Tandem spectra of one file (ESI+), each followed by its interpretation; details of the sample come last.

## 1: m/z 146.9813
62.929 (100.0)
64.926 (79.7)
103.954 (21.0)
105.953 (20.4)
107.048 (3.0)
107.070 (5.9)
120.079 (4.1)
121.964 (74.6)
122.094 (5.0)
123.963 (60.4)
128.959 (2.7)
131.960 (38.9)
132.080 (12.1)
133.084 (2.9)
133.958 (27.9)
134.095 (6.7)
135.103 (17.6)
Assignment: Likely inorganic or metal-containing ion. RT 12.2 min.

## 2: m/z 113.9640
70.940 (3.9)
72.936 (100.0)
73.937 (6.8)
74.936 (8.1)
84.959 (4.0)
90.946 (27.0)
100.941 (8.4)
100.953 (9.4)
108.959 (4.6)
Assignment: Reads as iron adduct ion (FeC2H4NO+). RT 12.3 min.

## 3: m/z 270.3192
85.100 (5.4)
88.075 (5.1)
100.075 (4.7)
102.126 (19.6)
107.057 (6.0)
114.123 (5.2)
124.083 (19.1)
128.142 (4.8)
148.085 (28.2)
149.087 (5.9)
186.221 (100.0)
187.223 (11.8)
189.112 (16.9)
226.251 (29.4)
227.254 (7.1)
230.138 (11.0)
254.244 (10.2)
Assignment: Best ion formula, uncertain: C18H40N+. RT 12.2 min.
Peaks:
  85.100: C6H13+ (loss of C12H27N)
  102.126: C6H16N+ (loss of C12H24)
  128.142: C8H18N+ (loss of C10H22)
  186.221: C12H28N+ (loss of C6H12)
  226.251: C15H32N+ (loss of C3H8)

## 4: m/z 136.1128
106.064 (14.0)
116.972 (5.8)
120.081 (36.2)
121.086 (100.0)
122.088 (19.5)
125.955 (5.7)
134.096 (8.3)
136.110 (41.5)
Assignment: Best ion formula, uncertain: C9H14N+. A better scan would help confirm this. Much of the strong signal is not assigned to this ion. RT 12.2 min.

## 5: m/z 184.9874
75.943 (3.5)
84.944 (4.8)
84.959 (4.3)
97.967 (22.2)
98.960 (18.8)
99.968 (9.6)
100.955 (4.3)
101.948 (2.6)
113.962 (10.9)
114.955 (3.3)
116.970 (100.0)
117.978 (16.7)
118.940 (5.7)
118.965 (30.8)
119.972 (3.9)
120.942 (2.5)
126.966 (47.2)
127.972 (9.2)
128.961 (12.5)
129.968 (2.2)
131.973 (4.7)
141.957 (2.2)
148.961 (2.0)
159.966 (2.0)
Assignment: Likely inorganic or metal-containing ion. RT 12.2 min.

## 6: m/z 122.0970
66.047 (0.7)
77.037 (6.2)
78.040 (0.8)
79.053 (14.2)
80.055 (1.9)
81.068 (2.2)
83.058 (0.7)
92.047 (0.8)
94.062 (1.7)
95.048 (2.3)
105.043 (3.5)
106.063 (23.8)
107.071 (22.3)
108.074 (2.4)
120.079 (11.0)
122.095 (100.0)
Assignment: C8H12N+; most likely C8H11N as [M+H]+. No structure assigned. RT 12.2 min.
Peaks:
  77.037: C6H5+ (loss of C2H7N)
  79.053: C6H7+ (loss of C2H5N)
  81.068: C6H9+ (loss of C2H3N)
  106.063: C7H8N+ (loss of CH4)
  122.095: C8H12N+ precursor
Possible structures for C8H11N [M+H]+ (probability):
  2,4,6-Trimethylpyridine, Cc1cc(C)nc(C)c1: 0.21
  3,5-Xylidine, Cc1cc(C)cc(N)c1: 0.04
  2,3-Xylidine, Cc1cccc(N)c1C: 0.03
  2,4-Dimethylaniline, Cc1ccc(N)c(C)c1: 0.03
  something else: 0.69

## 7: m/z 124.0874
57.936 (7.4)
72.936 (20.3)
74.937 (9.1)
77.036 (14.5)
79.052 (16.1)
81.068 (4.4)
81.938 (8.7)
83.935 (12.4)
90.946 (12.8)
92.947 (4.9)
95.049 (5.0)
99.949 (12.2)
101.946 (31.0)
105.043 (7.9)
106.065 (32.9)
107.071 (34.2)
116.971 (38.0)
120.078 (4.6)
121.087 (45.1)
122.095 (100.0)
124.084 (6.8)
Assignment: Best ion formula, uncertain: C6H10N3+. A better scan would help confirm this. Much of the strong signal is not assigned to this ion. RT 12.2 min.

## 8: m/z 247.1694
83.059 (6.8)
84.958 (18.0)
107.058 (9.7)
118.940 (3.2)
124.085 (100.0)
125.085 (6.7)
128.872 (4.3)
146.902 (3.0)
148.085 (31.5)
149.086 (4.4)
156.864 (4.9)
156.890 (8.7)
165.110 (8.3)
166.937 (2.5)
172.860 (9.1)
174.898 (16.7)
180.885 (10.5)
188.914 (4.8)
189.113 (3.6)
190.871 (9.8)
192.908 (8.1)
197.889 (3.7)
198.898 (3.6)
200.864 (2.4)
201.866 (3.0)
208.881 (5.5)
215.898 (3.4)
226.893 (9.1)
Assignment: Best ion formula, uncertain: C16H23O2+. Much of the strong signal is not assigned to this ion. RT 12.3 min.

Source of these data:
Organism: Mus musculus
Instrument: maXis
This injection: material: feces; treatment: control virus (no DREADD) with C21; time: day 5 of C21; genotype: TH-Cre
